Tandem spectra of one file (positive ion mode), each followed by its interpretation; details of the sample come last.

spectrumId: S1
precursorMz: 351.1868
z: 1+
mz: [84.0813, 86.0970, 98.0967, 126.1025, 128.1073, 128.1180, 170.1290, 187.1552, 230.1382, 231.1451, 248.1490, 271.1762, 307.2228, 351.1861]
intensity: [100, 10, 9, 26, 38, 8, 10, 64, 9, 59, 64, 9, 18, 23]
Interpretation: Formula candidates: C13H27N4O7+ 0.76. Top candidate: [M+H]+ of C13H26N4O7. Assuming C13H27N4O7+: main product ions: 271.1762 C12H23N4O3+, 248.1490 C11H22NO5+, 231.1451 C9H19N4O3+, 230.1382 C11H20NO4+, 187.1552 C8H19N4O+, 170.1290 C8H16N3O+, 128.1180 C6H14N3+, 128.1073 C7H14NO+, 126.1025 C6H12N3+, 98.0967 C6H12N+, 86.0970 C5H12N+, 84.0813 C5H10N+. Observed at 12.0 min.

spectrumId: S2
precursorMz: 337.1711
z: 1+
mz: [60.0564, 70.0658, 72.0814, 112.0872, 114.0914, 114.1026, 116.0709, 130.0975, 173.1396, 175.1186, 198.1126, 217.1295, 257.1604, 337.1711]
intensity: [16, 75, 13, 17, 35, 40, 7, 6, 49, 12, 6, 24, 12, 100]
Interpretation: Ion formula probably C12H25N4O7+. Observed at 12.0 min.
Peak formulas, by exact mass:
- 337.1711: precursor
- 257.1604: C11H21N4O3+ (loss of CH4O4)
- 217.1295: C8H17N4O3+ (loss of C4H8O4)
- 198.1126: C10H16NO3+ (loss of C2H9N3O4)
- 175.1186: C6H15N4O2+ (loss of C6H10O5)
- 173.1396: C7H17N4O+ (loss of C5H8O6)
- 130.0975: C5H12N3O+
- 116.0709: C5H10NO2+
- 114.1026: C5H12N3+
- 114.0914: C6H12NO+
- 112.0872: C5H10N3+
- 72.0814: C4H10N+
- 70.0658: C4H8N+

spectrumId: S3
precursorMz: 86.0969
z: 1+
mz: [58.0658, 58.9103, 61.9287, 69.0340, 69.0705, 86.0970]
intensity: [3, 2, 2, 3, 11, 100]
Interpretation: Neutral losses: NH3 to 69.0705, C2H4 to 58.0658. By mass alone: 69.0705 C5H9+, 58.0658 C3H8N+. Observed at 12.0 min.

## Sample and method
Organism: Homo sapiens
MS platform: Q-Exactive HF
Study design: Metabolomic and lipidomic profiling of samples from people taking part in intensive mindfulness training retreats. Samples were collected before and after the training to look for molecular changes linked to mindfulness.
Sample: treatment: after mindfulness training; time: after training
Dataset: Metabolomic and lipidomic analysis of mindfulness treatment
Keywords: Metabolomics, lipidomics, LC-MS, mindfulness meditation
